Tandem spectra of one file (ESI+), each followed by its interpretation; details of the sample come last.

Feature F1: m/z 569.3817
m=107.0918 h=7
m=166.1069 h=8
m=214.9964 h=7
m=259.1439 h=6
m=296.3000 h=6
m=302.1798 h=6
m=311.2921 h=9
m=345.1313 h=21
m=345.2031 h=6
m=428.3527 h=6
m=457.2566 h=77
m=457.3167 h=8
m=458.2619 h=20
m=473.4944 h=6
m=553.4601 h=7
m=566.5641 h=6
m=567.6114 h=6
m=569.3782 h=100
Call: [M+Na]+ of C33H54O6; a weak lead is Tris(2-ethylhexyl)trimellitate, CCCCC(CC)COC(=O)c1ccc(C(=O)OCC(CC)CCCC)c(C(=O)OCC(CC)CCCC)c1 or something close to it. Class: Benzene and substituted derivatives. Confidence 0.62. Elutes at 10.7 min.
Chance of each structure for C33H54O6 [M+Na]+: Tris(2-ethylhexyl)trimellitate, CCCCC(CC)COC(=O)c1ccc(C(=O)OCC(CC)CCCC)c(C(=O)OCC(CC)CCCC)c1 43% | trioctyl benzene-1,2,4-tricarboxylate, CCCCCCCCOC(=O)c1ccc(C(=O)OCCCCCCCC)c(C(=O)OCCCCCCCC)c1 7% | other 50%
Assigned peaks: 311.2921 C20H39O2+ | 345.1313 C17H22NaO6+ | 345.2031 C19H30NaO4+ | 457.2566 C25H38NaO6+ (loss of C8H16) | 569.3782 precursor

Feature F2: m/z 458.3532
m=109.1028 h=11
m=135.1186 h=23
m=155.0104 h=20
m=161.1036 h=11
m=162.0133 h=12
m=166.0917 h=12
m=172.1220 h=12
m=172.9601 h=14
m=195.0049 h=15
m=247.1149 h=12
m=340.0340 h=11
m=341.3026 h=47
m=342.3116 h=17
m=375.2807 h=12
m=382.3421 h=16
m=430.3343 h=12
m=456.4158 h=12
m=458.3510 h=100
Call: No annotation. Elutes at 7.6 min.

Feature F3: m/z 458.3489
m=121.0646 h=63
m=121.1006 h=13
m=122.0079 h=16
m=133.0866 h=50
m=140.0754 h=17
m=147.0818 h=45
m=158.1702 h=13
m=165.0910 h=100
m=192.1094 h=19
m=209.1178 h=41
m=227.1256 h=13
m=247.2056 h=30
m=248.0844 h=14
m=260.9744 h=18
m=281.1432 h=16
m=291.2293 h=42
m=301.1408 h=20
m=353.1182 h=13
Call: Tentative composition C25H48NO6+. Elutes at 6.8 min.

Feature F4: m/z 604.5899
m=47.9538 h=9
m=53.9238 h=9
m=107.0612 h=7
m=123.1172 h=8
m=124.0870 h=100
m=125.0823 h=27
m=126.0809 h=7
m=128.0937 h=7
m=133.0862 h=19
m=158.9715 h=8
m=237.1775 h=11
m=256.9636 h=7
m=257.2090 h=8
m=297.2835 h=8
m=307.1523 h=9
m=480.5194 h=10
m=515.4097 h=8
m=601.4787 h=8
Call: Fragments with one fitting formula: 133.0862 C6H13O3+, 123.1172 C9H15+. Elutes at 10.0 min.

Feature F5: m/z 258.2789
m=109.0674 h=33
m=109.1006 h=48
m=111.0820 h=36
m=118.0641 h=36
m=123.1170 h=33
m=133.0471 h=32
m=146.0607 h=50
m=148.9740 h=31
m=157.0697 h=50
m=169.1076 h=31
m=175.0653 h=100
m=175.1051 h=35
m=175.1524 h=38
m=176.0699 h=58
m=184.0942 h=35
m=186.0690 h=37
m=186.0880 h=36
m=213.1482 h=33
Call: Unassigned. Elutes at 7.0 min.

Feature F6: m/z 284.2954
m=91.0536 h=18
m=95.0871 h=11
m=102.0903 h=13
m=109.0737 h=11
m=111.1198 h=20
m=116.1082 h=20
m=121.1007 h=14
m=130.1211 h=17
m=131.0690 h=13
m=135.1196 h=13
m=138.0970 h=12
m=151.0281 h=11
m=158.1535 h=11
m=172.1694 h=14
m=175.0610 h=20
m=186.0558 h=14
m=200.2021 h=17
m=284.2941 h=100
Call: Tentative composition C18H38NO+. Much of the strong signal is not assigned to this ion. Elutes at 8.4 min.

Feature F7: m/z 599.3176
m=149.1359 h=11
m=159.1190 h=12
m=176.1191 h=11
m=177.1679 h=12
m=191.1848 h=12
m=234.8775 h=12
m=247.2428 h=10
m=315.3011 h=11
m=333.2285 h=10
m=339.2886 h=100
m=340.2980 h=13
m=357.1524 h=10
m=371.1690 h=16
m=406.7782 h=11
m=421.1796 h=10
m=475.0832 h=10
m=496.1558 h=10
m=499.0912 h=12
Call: A weak lead: LPI 18:1, C27H51O12P, [M+H]+. Elutes at 6.1 min.

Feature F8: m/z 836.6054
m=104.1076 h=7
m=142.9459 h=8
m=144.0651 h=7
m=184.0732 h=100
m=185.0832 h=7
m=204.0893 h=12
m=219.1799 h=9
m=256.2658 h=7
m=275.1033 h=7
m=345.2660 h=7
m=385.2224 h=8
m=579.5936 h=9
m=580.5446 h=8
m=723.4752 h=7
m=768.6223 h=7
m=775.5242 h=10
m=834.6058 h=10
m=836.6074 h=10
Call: Fragments with one fitting formula: 144.0651 C6H10NO3+, 104.1076 C5H14NO+. Elutes at 8.3 min.

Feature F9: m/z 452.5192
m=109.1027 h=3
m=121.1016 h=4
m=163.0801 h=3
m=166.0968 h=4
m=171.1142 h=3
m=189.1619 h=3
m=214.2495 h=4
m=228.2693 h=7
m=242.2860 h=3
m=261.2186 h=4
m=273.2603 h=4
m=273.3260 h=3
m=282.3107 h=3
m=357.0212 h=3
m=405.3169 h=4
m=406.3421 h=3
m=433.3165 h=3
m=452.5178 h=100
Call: Tentative composition C31H66N+. Elutes at 9.5 min.

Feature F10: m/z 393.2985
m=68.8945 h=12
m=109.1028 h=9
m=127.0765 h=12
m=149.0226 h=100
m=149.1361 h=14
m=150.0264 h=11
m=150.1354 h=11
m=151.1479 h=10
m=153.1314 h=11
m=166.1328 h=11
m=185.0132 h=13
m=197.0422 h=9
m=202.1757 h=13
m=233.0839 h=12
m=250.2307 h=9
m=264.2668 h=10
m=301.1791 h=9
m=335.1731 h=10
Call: Tentative composition C22H42NaO4+. A better scan would help confirm this. Elutes at 9.0 min.

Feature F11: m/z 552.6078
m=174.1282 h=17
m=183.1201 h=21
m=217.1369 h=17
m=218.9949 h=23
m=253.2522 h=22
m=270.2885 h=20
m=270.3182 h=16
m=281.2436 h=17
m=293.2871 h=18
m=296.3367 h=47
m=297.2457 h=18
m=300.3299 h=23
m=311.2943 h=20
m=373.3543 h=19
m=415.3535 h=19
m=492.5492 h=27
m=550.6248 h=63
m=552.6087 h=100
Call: Tentative composition C37H78NO+. Much of the strong signal is not assigned to this ion. Elutes at 9.6 min.

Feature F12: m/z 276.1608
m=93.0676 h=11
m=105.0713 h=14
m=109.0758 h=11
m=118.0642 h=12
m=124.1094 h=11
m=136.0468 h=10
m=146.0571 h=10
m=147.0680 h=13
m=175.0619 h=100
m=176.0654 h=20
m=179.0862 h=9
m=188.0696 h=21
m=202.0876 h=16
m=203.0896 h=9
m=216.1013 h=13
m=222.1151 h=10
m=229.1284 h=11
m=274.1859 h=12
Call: Tentative composition C16H22NO3+. Confidence 0.60. Elutes at 9.5 min.
Assigned peaks: 118.0642 C8H8N+ (loss of C8H14O3) | 147.0680 C9H9NO+• | 175.0619 C10H9NO2+• | 179.0862 C14H11+ (loss of C2H11NO3) | 188.0696 C11H10NO2+ (loss of C5H12O) | 216.1013 C13H14NO2+ (loss of C3H8O)

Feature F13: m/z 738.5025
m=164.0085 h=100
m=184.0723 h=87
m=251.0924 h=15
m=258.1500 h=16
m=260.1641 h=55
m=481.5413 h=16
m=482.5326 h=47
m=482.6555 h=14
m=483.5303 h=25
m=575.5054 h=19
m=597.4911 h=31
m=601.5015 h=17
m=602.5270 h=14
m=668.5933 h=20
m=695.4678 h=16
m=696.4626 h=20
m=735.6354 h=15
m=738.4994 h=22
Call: Tentative composition C41H73NO8P+. A better scan would help confirm this. Elutes at 10.4 min.

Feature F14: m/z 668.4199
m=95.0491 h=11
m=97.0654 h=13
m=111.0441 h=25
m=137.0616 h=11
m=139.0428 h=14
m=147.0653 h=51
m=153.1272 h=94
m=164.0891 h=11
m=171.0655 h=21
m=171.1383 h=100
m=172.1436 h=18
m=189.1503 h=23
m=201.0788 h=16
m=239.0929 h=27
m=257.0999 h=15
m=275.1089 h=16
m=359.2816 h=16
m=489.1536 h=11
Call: Tentative composition C32H62NO13+. Confidence 0.65. Elutes at 6.3 min.
Assigned peaks: 95.0491 C6H7O+ | 97.0654 C6H9O+ | 111.0441 C6H7O2+ | 147.0653 C6H11O4+ | 153.1272 C10H17O+ | 171.0655 C8H11O4+ | 171.1383 C10H19O2+ | 189.1503 C13H19N+• | 201.0788 C12H11NO2+• | 239.0929 C15H13NO2+• | 359.2816 C23H37NO2+•

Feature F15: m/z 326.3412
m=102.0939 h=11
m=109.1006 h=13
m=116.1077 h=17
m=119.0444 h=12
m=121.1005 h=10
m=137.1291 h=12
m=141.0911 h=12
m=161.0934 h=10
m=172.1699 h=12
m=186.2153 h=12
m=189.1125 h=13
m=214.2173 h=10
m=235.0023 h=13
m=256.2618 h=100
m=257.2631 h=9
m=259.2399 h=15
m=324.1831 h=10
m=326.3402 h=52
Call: [M+H]+ of C21H43NO; probably amylamine-C16:0, CCCCCCCCCCCCCCCC(=O)NCCCCC or a near isomer. Class: Fatty Acyls. Confidence 0.75. Elutes at 8.8 min.
Chance of each structure for C21H43NO [M+H]+: amylamine-C16:0, CCCCCCCCCCCCCCCC(=O)NCCCCC 14% | other 86%
Assigned peaks: 109.1006 C8H13+ | 116.1077 C6H14NO+ | 121.1005 C9H13+ | 172.1699 C10H22NO+ (loss of C11H22) | 214.2173 C13H28NO+ (loss of C8H16) | 256.2618 C16H34NO+ (loss of C5H10) | 326.3402 precursor

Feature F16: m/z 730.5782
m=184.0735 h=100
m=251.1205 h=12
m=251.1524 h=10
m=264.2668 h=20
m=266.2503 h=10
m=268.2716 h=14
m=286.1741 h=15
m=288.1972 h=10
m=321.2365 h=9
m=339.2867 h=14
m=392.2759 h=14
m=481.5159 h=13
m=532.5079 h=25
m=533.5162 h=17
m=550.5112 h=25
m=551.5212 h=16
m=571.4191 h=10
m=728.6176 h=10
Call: Tentative composition C41H81NO7P+. A better scan would help confirm this. Confidence 0.77. Elutes at 10.1 min.
Assigned peaks: 184.0735 C5H15NO4P+ | 251.1524 C14H21NO3+• | 264.2668 C18H34N+ | 288.1972 C18H26NO2+ | 339.2867 C21H39O3+ | 532.5079 C35H66NO2+ (loss of C6H15O5P) | 551.5212 C39H67O+ (loss of C2H14NO6P)

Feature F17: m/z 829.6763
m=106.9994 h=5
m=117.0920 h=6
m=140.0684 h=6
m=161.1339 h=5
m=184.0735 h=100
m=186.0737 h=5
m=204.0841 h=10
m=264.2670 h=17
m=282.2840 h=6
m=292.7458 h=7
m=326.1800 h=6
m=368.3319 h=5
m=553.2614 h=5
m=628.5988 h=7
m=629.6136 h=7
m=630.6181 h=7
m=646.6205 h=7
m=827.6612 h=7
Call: Tentative composition C47H94N2O7P+. Confidence 0.58. Elutes at 8.1 min.
Assigned peaks: 184.0735 C5H15NO4P+ | 264.2670 C18H34N+ | 368.3319 C26H42N+ | 630.6181 C42H80NO2+ (loss of C5H14NO5P)

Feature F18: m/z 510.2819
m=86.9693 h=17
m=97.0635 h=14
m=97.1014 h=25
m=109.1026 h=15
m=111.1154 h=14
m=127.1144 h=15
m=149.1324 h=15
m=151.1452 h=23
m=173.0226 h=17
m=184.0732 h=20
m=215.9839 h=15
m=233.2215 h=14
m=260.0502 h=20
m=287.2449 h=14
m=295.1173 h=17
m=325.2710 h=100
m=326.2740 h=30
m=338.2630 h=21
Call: Fragments with one fitting formula: 149.1324 C11H17+, 97.1014 C7H13+. Elutes at 5.9 min.

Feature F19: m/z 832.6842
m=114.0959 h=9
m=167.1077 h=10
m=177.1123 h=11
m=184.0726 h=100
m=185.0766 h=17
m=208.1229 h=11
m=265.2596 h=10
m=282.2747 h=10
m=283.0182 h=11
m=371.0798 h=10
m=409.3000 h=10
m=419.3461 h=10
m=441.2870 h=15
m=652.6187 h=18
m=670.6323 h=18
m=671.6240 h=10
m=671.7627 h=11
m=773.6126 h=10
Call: Mass differences fit C6H10O5 to 670.6323, C6H12O6 to 652.6187. Elutes at 9.5 min.

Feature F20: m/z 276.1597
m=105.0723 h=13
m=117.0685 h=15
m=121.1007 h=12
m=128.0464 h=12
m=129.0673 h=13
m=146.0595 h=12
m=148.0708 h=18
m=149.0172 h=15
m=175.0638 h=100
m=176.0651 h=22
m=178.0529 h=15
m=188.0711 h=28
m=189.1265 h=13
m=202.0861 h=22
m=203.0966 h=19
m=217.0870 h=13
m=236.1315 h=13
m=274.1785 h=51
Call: Ion C16H22NO3+, likely [M+H]+ of C16H21NO3; structure open. Elutes at 10.0 min.

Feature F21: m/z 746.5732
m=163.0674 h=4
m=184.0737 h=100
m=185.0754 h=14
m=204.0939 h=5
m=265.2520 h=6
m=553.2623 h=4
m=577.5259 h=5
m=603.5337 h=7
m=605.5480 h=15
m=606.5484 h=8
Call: Tentative composition C41H81NO8P+. Class: Glycerophospholipids. Confidence 0.84. Elutes at 7.9 min.
Assigned peaks: 184.0737 C5H15NO4P+ | 265.2520 C18H33O+ | 603.5337 C39H71O4+ (loss of C2H10NO4P) | 605.5480 C39H73O4+ (loss of C2H8NO4P)

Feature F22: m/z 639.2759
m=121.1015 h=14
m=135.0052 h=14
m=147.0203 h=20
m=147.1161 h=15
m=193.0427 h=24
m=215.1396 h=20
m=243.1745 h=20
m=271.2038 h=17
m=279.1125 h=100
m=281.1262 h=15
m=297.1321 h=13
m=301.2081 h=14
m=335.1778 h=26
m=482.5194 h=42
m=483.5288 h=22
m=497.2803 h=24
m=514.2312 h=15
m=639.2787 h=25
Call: Fragments with one fitting formula: 147.1161 C11H15+, 121.1015 C9H13+. Elutes at 10.2 min.

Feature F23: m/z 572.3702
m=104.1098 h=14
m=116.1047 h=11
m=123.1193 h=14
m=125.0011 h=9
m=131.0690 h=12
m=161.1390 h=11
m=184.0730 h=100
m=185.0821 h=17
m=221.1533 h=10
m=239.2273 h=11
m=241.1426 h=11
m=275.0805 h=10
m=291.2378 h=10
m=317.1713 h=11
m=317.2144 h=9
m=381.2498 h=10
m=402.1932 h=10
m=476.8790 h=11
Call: Tentative composition C30H55NO7P+. Confidence 0.89. Elutes at 6.5 min.
Assigned peaks: 184.0730 C5H15NO4P+ | 221.1533 C14H21O2+ | 241.1426 C13H21O4+ | 317.1713 C12H30O7P+

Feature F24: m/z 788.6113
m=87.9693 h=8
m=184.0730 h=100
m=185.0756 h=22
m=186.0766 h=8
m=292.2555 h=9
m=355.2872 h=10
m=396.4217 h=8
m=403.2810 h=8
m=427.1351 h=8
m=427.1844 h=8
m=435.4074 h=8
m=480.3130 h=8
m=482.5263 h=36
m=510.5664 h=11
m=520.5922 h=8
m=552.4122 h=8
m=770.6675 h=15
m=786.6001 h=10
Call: A weak lead: PC 36:1, C44H86NO8P, [M+H]+. Confidence 0.58. Elutes at 10.4 min.
Assigned peaks: 184.0730 C5H15NO4P+ | 355.2872 C24H37NO+• | 396.4217 C26H54NO+ | 482.5263 C32H68NO+

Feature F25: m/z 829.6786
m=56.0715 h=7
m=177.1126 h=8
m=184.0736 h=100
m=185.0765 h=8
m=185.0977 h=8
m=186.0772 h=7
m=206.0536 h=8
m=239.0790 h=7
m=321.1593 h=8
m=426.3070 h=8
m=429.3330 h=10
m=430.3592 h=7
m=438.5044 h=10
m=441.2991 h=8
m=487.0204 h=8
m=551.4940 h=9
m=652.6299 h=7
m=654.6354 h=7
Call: Tentative composition C47H94N2O7P+. Elutes at 9.3 min.
Assigned peaks: 184.0736 C5H15NO4P+ | 239.0790 C7H16N2O5P+ | 438.5044 C30H64N+ | 654.6354 C41H84NO4+ (loss of C6H10NO3P)

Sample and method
Study organism: Pseudomonas aeruginosa group
MS platform: maXis
Run details: health: cystic fibrosis; material: sputum culture in artificial CF medium; setting: pH 5.5
Project: WinCF pH Experiments
MassIVE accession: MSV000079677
